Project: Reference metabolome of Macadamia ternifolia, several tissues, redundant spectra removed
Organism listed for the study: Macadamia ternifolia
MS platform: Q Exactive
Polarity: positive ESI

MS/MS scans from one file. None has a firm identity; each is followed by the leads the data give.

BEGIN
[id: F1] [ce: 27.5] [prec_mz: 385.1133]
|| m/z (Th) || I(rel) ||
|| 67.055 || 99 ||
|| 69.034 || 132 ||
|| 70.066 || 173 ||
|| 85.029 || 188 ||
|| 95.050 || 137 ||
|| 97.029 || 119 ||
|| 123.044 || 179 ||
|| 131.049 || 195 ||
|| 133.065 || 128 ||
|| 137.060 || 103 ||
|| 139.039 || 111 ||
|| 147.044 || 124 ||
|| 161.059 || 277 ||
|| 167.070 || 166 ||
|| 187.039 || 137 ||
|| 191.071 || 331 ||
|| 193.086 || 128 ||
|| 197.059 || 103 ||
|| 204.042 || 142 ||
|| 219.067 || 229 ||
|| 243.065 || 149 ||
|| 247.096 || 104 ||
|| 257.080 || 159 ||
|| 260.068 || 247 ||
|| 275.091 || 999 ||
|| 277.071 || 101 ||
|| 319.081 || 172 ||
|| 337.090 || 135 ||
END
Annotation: Fragments with one fitting formula: 139.039 C7H7O3+, 137.060 C8H9O2+, 123.044 C7H7O2+, 97.029 C5H5O2+, 95.050 C6H7O+, 85.029 C4H5O2+, 70.066 C4H8N+, 67.055 C5H7+. Often a marker: 70.066 (proline immonium); isomers are possible.

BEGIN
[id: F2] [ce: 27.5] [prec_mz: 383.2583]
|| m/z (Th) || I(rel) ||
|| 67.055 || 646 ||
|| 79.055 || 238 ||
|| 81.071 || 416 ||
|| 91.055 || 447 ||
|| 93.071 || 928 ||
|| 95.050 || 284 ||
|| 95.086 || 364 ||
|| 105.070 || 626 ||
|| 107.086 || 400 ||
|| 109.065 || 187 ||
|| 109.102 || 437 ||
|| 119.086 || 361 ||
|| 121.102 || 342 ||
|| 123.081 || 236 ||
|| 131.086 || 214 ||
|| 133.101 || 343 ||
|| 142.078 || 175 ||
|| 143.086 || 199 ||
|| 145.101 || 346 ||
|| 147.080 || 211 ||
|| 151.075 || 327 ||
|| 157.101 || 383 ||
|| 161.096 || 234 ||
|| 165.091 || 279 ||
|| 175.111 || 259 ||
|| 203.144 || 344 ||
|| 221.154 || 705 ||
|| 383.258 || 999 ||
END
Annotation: Ion C25H35O3+, likely [M+H]+ of C25H34O3; structure open. Estimated probability 0.74.
Candidates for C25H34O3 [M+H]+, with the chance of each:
5,6-epoxy-3-hydroxy-5,6-dihydro-12'-apo-beta-caroten-12'-al, CC(C=O)=CC=CC=C(C)C=CC=C(C)C=CC12OC1(C)CC(O)CC2(C)C, p=25%
CC(C=O)=CC=CC=C(C)C=CC=C(C)C=C=C1C(C)(C)CC(O)CC1(C)O, p=4%
CC(C=CC=C(C)C=CC1=C(C)C(=O)C(O)CC1(C)C)=CC=CC=C(C)CO (in silico), p=3%
none of these, p=68%
Fragment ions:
m/z 67.055 C5H7+
m/z 79.055 C6H7+
m/z 81.071 C6H9+
m/z 91.055 C7H7+
m/z 93.071 C7H9+
m/z 95.050 C6H7O+
m/z 95.086 C7H11+
m/z 105.070 C8H9+
m/z 107.086 C8H11+
m/z 109.065 C7H9O+
m/z 109.102 C8H13+
m/z 119.086 C9H11+
m/z 121.102 C9H13+
m/z 123.081 C8H11O+
m/z 131.086 C10H11+
m/z 133.101 C10H13+
m/z 142.078 C11H10+•
m/z 143.086 C11H11+
m/z 145.101 C11H13+
m/z 147.080 C10H11O+
m/z 151.075 C9H11O2+
m/z 157.101 C12H13+
m/z 161.096 C11H13O+
m/z 165.091 C10H13O2+
m/z 175.111 C12H15O+
m/z 203.144 C14H19O+ (C11H16O2 lost)
m/z 221.154 C14H21O2+ (C11H14O lost)
m/z 383.258 C25H35O3+ precursor

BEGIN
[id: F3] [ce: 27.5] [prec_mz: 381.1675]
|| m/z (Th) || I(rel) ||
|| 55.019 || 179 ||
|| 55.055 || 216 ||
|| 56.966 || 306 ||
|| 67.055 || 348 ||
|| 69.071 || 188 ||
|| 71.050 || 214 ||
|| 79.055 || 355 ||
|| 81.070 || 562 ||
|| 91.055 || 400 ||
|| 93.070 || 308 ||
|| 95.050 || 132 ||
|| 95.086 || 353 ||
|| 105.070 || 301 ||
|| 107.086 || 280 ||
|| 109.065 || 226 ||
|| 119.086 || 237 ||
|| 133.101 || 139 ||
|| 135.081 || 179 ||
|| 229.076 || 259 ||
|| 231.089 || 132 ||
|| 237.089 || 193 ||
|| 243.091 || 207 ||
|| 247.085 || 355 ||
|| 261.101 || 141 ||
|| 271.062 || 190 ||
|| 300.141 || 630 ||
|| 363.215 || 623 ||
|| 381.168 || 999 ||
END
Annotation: Fragments with one fitting formula: 135.081 C9H11O+, 133.101 C10H13+, 119.086 C9H11+, 109.065 C7H9O+, 107.086 C8H11+, 105.070 C8H9+, 95.086 C7H11+, 95.050 C6H7O+, 93.070 C7H9+, 91.055 C7H7+, 81.070 C6H9+, 79.055 C6H7+, 69.071 C5H9+. Often a marker: 91.055 (benzyl or tropylium); isomers are possible.

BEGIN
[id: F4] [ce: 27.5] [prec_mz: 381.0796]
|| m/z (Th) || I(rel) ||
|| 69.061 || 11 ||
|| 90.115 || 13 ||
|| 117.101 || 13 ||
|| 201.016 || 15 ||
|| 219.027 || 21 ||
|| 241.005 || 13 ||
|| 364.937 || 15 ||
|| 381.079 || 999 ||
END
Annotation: Tentative composition C15H18NaO10+.

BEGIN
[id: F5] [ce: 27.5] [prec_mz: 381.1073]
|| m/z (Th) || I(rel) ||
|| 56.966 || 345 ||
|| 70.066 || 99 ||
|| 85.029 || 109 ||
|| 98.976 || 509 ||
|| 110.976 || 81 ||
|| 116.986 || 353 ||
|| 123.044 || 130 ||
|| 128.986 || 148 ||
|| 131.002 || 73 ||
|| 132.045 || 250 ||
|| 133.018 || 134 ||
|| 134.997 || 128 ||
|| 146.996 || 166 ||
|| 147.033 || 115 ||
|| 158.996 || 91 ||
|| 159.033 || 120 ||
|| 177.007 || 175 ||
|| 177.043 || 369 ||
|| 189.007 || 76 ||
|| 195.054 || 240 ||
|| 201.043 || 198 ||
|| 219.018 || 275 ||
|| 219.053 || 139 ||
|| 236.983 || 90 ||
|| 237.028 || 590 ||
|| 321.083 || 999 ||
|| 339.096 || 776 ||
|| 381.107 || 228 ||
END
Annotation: Likely calcium adduct ion: CaC10H28NO9Cl+. Estimated probability 0.64.

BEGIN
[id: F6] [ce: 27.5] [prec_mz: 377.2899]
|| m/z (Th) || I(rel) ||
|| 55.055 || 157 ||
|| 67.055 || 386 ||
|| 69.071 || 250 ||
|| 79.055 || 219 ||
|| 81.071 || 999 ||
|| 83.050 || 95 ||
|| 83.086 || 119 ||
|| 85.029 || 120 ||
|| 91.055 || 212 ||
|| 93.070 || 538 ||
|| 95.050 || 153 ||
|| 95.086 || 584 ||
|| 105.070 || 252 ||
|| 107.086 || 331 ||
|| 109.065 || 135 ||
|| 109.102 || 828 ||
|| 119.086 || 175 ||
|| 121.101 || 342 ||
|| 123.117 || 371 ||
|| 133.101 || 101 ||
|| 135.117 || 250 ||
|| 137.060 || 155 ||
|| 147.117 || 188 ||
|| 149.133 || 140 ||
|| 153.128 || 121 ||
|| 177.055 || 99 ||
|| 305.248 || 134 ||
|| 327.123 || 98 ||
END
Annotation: Ion C20H41O6+, likely [M+H]+ of C20H40O6; structure open. Estimated probability 0.89.
Fragment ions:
m/z 55.055 C4H7+
m/z 67.055 C5H7+
m/z 69.071 C5H9+
m/z 79.055 C6H7+
m/z 81.071 C6H9+
m/z 83.050 C5H7O+
m/z 83.086 C6H11+
m/z 85.029 C4H5O2+
m/z 91.055 C7H7+
m/z 93.070 C7H9+
m/z 95.050 C6H7O+
m/z 95.086 C7H11+
m/z 105.070 C8H9+
m/z 107.086 C8H11+
m/z 109.065 C7H9O+
m/z 109.102 C8H13+
m/z 119.086 C9H11+
m/z 121.101 C9H13+
m/z 123.117 C9H15+
m/z 133.101 C10H13+
m/z 135.117 C10H15+
m/z 137.060 C8H9O2+
m/z 147.117 C11H15+
m/z 149.133 C11H17+
m/z 153.128 C10H17O+
m/z 305.248 C20H33O2+ (H8O4 lost)

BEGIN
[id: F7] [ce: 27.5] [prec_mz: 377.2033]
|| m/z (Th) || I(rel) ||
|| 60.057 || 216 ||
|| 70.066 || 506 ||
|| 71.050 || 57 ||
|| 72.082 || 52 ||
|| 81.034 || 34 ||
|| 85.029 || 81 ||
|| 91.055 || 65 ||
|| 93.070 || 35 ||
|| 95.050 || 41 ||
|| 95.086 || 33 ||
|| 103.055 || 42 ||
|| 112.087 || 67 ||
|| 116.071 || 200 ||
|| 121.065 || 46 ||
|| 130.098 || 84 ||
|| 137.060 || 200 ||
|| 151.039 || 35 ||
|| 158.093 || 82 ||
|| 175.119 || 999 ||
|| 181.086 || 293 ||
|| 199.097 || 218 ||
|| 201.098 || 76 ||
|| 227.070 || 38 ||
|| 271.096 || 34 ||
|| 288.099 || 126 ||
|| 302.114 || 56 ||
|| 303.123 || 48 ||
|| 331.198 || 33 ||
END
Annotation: Fragments with one fitting formula: 158.093 C6H12N3O2+, 130.098 C5H12N3O+, 116.071 C5H10NO2+, 112.087 C5H10N3+, 91.055 C7H7+, 85.029 C4H5O2+.

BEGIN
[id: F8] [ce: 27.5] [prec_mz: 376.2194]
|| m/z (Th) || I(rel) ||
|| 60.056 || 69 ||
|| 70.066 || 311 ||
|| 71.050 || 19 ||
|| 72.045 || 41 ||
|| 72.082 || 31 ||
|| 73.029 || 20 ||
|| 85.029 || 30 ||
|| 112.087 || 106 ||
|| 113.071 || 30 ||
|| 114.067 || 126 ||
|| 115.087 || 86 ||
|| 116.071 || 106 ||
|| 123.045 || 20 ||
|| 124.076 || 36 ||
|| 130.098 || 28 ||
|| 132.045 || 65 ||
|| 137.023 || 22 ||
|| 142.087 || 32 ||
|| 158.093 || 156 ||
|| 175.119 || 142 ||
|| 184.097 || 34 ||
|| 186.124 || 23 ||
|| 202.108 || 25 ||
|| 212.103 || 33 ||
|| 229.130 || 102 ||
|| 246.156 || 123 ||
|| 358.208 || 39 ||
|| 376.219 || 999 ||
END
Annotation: Tentative composition C15H30N5O6+. Estimated probability 0.78.
Fragment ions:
m/z 70.066 C4H8N+
m/z 71.050 C4H7O+
m/z 72.045 C3H6NO+
m/z 72.082 C4H10N+
m/z 73.029 C3H5O2+
m/z 85.029 C4H5O2+
m/z 112.087 C5H10N3+
m/z 113.071 C5H9N2O+
m/z 114.067 C4H8N3O+
m/z 115.087 C5H11N2O+
m/z 116.071 C5H10NO2+
m/z 123.045 C7H7O2+
m/z 124.076 C7H10NO+
m/z 130.098 C5H12N3O+
m/z 132.045 C8H6NO+
m/z 137.023 C7H5O3+
m/z 142.087 C7H12NO2+
m/z 158.093 C6H12N3O2+
m/z 175.119 C6H15N4O2+
m/z 184.097 C9H14NO3+ (C6H16N4O3 lost)
m/z 186.124 C8H16N3O2+ (C7H14N2O4 lost)
m/z 202.108 C9H16NO4+ (C6H14N4O2 lost)
m/z 212.103 C9H14N3O3+ (C6H16N2O3 lost)
m/z 229.130 C9H17N4O3+ (C6H13NO3 lost)
m/z 246.156 C9H20N5O3+ (C6H10O3 lost)
m/z 358.208 C15H28N5O5+ (H2O lost)
m/z 376.219 C15H30N5O6+ precursor

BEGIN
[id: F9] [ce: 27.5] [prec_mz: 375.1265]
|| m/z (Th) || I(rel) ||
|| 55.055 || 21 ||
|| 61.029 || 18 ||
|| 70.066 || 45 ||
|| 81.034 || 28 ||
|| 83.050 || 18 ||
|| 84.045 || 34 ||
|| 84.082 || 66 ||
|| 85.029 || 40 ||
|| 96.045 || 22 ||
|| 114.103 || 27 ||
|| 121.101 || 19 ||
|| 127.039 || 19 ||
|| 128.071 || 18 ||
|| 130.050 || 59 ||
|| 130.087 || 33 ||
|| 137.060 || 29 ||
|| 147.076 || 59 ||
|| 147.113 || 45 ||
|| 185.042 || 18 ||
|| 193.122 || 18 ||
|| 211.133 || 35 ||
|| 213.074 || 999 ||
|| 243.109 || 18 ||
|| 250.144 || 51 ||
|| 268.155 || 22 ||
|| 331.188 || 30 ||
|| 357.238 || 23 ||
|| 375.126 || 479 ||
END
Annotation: Neutral losses: C6H10O5 to 213.074. Fragments with one fitting formula: 147.076 C5H11N2O3+, 130.050 C5H8NO3+, 84.082 C5H10N+.

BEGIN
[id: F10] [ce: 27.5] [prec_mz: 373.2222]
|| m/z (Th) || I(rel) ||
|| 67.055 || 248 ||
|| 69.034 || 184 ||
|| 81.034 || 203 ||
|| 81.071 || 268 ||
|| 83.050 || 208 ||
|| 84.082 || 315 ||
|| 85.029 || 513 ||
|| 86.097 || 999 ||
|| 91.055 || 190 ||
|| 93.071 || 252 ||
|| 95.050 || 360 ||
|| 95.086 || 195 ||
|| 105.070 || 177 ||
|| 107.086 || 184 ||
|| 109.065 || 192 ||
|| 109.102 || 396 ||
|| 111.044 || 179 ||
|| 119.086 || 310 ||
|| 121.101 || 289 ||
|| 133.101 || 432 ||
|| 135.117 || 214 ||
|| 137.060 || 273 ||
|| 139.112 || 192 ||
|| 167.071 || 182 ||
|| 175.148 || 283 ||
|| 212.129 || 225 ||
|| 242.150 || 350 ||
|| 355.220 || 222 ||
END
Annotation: Fragments with one fitting formula: 167.071 C9H11O3+, 139.112 C9H15O+, 135.117 C10H15+, 133.101 C10H13+, 121.101 C9H13+, 119.086 C9H11+, 111.044 C6H7O2+, 109.102 C8H13+, 109.065 C7H9O+, 107.086 C8H11+, 105.070 C8H9+, 95.086 C7H11+, 95.050 C6H7O+, 93.071 C7H9+, 91.055 C7H7+, 86.097 C5H12N+, 85.029 C4H5O2+, 84.082 C5H10N+, 83.050 C5H7O+, 81.071 C6H9+, 81.034 C5H5O+, 69.034 C4H5O+. Often a marker: 91.055 (benzyl or tropylium), 86.097 (leucine or isoleucine immonium), 84.082 (lysine or pipecolate immonium); isomers are possible.

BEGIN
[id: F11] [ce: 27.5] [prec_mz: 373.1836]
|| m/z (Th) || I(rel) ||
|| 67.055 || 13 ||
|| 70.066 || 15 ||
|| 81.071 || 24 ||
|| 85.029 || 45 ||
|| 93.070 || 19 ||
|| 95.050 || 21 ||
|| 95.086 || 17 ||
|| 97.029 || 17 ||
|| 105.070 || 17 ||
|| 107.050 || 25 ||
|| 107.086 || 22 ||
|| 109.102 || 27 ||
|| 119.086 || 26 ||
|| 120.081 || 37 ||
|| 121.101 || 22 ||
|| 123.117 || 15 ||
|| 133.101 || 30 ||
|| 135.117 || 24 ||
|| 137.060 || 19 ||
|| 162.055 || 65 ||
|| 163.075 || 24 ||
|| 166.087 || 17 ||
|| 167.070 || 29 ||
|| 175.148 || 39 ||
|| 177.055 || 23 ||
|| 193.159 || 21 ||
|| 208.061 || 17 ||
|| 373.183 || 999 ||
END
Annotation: Fragments with one fitting formula: 166.087 C9H12NO2+, 135.117 C10H15+, 133.101 C10H13+, 123.117 C9H15+, 121.101 C9H13+, 120.081 C8H10N+, 119.086 C9H11+, 109.102 C8H13+, 107.086 C8H11+, 107.050 C7H7O+, 105.070 C8H9+, 97.029 C5H5O2+, 95.086 C7H11+, 95.050 C6H7O+, 93.070 C7H9+, 85.029 C4H5O2+, 70.066 C4H8N+, 67.055 C5H7+. Often a marker: 120.081 (phenylalanine immonium), 70.066 (proline immonium); isomers are possible.

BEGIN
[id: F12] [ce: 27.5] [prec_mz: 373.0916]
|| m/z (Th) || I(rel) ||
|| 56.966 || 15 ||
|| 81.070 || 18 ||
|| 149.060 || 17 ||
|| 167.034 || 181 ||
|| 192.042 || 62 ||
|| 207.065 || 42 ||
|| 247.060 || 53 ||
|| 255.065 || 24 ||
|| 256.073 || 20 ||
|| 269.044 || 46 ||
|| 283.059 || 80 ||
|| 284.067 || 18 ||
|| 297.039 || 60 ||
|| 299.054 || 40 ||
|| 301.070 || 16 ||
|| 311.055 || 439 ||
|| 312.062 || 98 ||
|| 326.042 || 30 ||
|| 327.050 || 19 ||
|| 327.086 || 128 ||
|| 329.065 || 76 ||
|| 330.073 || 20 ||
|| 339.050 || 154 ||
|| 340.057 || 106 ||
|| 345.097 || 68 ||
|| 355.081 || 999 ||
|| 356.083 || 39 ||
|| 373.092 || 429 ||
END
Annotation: [M+H]+ of C19H16O8; best candidate, uncertain: COc1cc(O)c2c(=O)c3c(oc2c1)C(O)Oc1cc(OC)c(OC)cc1-3. Estimated probability 0.67.
Candidates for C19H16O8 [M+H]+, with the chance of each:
COc1cc(O)c2c(=O)c3c(oc2c1)C(O)Oc1cc(OC)c(OC)cc1-3, p=67%
none of these, p=33%
Fragment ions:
m/z 167.034 C8H7O4+
m/z 207.065 C11H11O4+ (C8H6O4 lost)
m/z 247.060 C13H11O5+ (C6H6O3 lost)
m/z 269.044 C15H9O5+ (C4H8O3 lost)
m/z 311.055 C17H11O6+ (C2H6O2 lost)
m/z 327.086 C18H15O6+ (CH2O2 lost)
m/z 329.065 C17H13O7+ (C2H4O lost)
m/z 339.050 C18H11O7+ (CH6O lost)
m/z 340.057 C18H12O7+•
m/z 345.097 C18H17O7+ (CO lost)
m/z 355.081 C19H15O7+ (H2O lost)
m/z 373.092 C19H17O8+ precursor

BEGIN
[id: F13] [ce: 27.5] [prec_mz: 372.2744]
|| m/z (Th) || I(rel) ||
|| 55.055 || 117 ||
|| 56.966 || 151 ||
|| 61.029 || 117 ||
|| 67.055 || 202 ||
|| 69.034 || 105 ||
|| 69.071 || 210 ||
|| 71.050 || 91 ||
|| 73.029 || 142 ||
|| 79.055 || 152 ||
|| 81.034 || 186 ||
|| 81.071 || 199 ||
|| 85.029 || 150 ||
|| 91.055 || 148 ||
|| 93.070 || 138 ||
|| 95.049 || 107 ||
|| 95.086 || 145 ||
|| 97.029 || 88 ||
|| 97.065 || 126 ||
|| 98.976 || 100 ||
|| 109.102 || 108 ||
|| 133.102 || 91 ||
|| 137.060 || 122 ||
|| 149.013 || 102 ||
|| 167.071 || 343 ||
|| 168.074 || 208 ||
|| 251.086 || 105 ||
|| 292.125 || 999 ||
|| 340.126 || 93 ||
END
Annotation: Tentative composition C20H38NO5+. Estimated probability 0.84.
Candidates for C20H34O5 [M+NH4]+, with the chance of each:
PGD1, CCCCCC(O)C=CC1C(=O)CC(O)C1CCCCCCC(=O)O, p=10%
Prostaglandin H1, CCCCCC(O)C=CC1C2CC(OO2)C1CCCCCCC(=O)O, p=5%
none of these, p=85%
Fragment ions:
m/z 55.055 C4H7+
m/z 61.029 C2H5O2+
m/z 67.055 C5H7+
m/z 69.034 C4H5O+
m/z 69.071 C5H9+
m/z 71.050 C4H7O+
m/z 73.029 C3H5O2+
m/z 79.055 C6H7+
m/z 81.034 C5H5O+
m/z 81.071 C6H9+
m/z 85.029 C4H5O2+
m/z 91.055 C7H7+
m/z 93.070 C7H9+
m/z 95.049 C6H7O+
m/z 95.086 C7H11+
m/z 97.029 C5H5O2+
m/z 97.065 C6H9O+
m/z 109.102 C8H13+
m/z 133.102 C10H13+
m/z 137.060 C8H9O2+
m/z 167.071 C9H11O3+

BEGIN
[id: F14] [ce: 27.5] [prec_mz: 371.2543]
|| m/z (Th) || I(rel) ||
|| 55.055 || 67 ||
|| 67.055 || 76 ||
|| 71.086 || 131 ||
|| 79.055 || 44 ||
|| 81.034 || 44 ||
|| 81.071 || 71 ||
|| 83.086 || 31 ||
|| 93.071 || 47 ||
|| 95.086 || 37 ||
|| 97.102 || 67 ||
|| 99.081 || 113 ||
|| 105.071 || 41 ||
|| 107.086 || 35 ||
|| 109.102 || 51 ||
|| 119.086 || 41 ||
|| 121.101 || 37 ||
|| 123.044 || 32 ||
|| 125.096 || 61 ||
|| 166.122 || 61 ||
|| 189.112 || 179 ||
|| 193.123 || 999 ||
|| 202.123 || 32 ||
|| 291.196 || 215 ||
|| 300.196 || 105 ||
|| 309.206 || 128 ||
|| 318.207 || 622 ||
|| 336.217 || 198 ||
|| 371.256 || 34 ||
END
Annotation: Tentative composition C19H35N2O5+. Estimated probability 0.82.
Fragment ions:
m/z 55.055 C4H7+
m/z 67.055 C5H7+
m/z 71.086 C5H11+
m/z 79.055 C6H7+
m/z 81.034 C5H5O+
m/z 81.071 C6H9+
m/z 93.071 C7H9+
m/z 97.102 C7H13+
m/z 99.081 C6H11O+
m/z 105.071 C8H9+
m/z 109.102 C8H13+
m/z 119.086 C9H11+
m/z 125.096 C8H13O+
m/z 166.122 C10H16NO+
m/z 189.112 C9H17O4+ (C10H18N2O lost)
m/z 193.123 C12H17O2+ (C7H18N2O3 lost)
m/z 291.196 C18H27O3+ (CH8N2O2 lost)
m/z 300.196 C19H26NO2+ (H9NO3 lost)
m/z 309.206 C18H29O4+ (CH6N2O lost)
m/z 318.207 C19H28NO3+ (2 H2O + NH3 lost)
m/z 336.217 C19H30NO4+ (H2O + NH3 lost)
m/z 371.256 C19H35N2O5+ precursor

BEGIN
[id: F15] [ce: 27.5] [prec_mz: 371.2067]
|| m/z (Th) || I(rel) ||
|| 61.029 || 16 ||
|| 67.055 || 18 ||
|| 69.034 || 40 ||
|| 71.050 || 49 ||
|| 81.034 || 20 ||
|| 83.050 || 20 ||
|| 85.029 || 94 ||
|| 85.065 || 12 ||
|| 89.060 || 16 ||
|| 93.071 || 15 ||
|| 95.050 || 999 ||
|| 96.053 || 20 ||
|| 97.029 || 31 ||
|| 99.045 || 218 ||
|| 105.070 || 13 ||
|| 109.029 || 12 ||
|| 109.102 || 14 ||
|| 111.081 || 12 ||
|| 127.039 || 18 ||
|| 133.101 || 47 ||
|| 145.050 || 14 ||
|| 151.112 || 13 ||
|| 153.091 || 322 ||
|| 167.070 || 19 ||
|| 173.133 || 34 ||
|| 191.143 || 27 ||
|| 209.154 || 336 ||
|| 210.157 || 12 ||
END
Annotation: Ion C19H31O7+, likely [M+H]+ of C19H30O7; structure open. Estimated probability 0.86.
Fragment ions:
m/z 69.034 C4H5O+
m/z 71.050 C4H7O+
m/z 85.029 C4H5O2+
m/z 95.050 C6H7O+
m/z 99.045 C5H7O2+
m/z 133.101 C10H13+
m/z 153.091 C9H13O2+
m/z 209.154 C13H21O2+ (C6H10O5 lost)

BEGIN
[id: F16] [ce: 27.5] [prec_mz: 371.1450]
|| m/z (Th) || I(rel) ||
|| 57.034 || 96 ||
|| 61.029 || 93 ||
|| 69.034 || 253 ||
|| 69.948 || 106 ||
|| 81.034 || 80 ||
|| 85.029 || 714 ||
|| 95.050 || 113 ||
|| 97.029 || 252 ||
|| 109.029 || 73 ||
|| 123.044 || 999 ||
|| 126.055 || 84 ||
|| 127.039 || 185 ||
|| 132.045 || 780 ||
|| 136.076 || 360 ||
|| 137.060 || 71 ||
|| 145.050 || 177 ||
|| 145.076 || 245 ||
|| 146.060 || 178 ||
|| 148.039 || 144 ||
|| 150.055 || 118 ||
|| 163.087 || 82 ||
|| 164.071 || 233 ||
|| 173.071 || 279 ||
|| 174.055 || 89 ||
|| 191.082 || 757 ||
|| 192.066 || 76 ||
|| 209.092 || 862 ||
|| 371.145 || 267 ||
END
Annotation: Tentative composition C16H23N2O8+. Estimated probability 0.80.
Fragment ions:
m/z 57.034 C3H5O+
m/z 61.029 C2H5O2+
m/z 69.034 C4H5O+
m/z 81.034 C5H5O+
m/z 85.029 C4H5O2+
m/z 95.050 C6H7O+
m/z 97.029 C5H5O2+
m/z 109.029 C6H5O2+
m/z 123.044 C7H7O2+
m/z 126.055 C6H8NO2+
m/z 127.039 C6H7O3+
m/z 132.045 C8H6NO+
m/z 136.076 C8H10NO+
m/z 137.060 C8H9O2+
m/z 145.050 C6H9O4+
m/z 145.076 C9H9N2+
m/z 146.060 C9H8NO+
m/z 148.039 C8H6NO2+
m/z 150.055 C8H8NO2+
m/z 163.087 C9H11N2O+
m/z 164.071 C9H10NO2+
m/z 173.071 C10H9N2O+ (C6H14O7 lost)
m/z 174.055 C10H8NO2+ (C6H15NO6 lost)
m/z 191.082 C10H11N2O2+ (C6H12O6 lost)
m/z 192.066 C10H10NO3+ (C6H13NO5 lost)
m/z 209.092 C10H13N2O3+ (C6H10O5 lost)
m/z 371.145 C16H23N2O8+ precursor

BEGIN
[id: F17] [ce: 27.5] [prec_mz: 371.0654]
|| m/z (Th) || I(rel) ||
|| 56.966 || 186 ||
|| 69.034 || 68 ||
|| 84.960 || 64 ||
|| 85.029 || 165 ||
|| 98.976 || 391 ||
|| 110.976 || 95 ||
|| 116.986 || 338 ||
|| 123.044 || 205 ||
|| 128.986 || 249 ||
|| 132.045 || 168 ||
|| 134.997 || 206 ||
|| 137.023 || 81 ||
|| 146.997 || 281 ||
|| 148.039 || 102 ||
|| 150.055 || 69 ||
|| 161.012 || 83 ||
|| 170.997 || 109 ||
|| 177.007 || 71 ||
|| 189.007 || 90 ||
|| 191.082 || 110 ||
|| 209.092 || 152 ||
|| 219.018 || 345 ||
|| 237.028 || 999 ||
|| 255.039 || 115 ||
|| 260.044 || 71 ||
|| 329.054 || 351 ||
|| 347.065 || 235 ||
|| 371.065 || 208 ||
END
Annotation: Fragments with one fitting formula: 123.044 C7H7O2+, 85.029 C4H5O2+.

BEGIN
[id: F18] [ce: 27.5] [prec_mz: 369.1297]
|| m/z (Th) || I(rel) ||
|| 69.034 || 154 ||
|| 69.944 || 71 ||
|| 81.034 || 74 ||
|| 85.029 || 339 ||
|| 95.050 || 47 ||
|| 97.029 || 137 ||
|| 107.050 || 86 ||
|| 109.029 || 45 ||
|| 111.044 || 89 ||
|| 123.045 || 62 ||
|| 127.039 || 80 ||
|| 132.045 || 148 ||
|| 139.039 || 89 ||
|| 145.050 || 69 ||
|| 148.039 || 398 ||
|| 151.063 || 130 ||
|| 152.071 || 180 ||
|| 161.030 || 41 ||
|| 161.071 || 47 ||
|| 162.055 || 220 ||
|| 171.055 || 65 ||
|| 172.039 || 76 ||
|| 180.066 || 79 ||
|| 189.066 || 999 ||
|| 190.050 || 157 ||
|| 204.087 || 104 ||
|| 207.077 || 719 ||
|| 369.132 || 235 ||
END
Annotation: Tentative composition C16H21N2O8+. Estimated probability 0.57.
Candidates, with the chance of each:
NC(=O)C1COC(c2ccccc2OC2OC(CO)C(O)C(O)C2O)=N1 as [M+H]+, p=6%
N#CCC1(OC2OC(CO)C(O)C(O)C2O)C(=O)Oc2ccccc21 as [M+NH4]+, p=6%
none of these, p=88%
Fragment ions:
m/z 69.034 C4H5O+
m/z 81.034 C5H5O+
m/z 85.029 C4H5O2+
m/z 95.050 C6H7O+
m/z 97.029 C5H5O2+
m/z 107.050 C7H7O+
m/z 109.029 C6H5O2+
m/z 111.044 C6H7O2+
m/z 123.045 C7H7O2+
m/z 127.039 C6H7O3+
m/z 132.045 C8H6NO+
m/z 139.039 C7H7O3+
m/z 145.050 C6H9O4+
m/z 148.039 C8H6NO2+
m/z 151.063 C8H9NO2+•
m/z 152.071 C8H10NO2+
m/z 161.071 C9H9N2O+
m/z 162.055 C9H8NO2+
m/z 171.055 C10H7N2O+ (C6H14O7 lost)
m/z 172.039 C10H6NO2+ (C6H15NO6 lost)
m/z 180.066 C9H10NO3+ (C7H11NO5 lost)
m/z 189.066 C10H9N2O2+ (C6H12O6 lost)
m/z 190.050 C10H8NO3+ (C6H13NO5 lost)
m/z 204.087 C8H14NO5+ (C8H7NO3 lost)
m/z 207.077 C10H11N2O3+ (C6H10O5 lost)
m/z 369.132 C16H21N2O8+ precursor

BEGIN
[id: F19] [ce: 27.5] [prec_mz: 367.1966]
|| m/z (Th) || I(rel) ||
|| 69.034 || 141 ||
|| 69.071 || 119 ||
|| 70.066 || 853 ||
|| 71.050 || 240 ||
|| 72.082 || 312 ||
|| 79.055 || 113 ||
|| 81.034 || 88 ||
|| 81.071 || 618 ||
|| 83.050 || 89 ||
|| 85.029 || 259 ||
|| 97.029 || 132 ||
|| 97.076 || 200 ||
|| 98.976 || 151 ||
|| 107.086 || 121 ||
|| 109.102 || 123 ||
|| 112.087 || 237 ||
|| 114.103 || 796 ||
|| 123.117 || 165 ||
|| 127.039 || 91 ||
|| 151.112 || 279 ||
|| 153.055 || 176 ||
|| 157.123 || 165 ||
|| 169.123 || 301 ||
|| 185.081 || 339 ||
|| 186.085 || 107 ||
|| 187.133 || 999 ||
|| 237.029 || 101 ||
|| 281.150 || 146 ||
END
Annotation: Neutral losses: C6H12O6 to 187.133. Fragments with one fitting formula: 169.123 C10H17O2+, 157.123 C9H17O2+, 153.055 C8H9O3+, 151.112 C10H15O+, 127.039 C6H7O3+, 123.117 C9H15+, 114.103 C5H12N3+, 112.087 C5H10N3+, 109.102 C8H13+, 107.086 C8H11+, 97.076 C5H9N2+, 97.029 C5H5O2+, 85.029 C4H5O2+, 83.050 C5H7O+, 81.071 C6H9+, 79.055 C6H7+, 69.071 C5H9+.
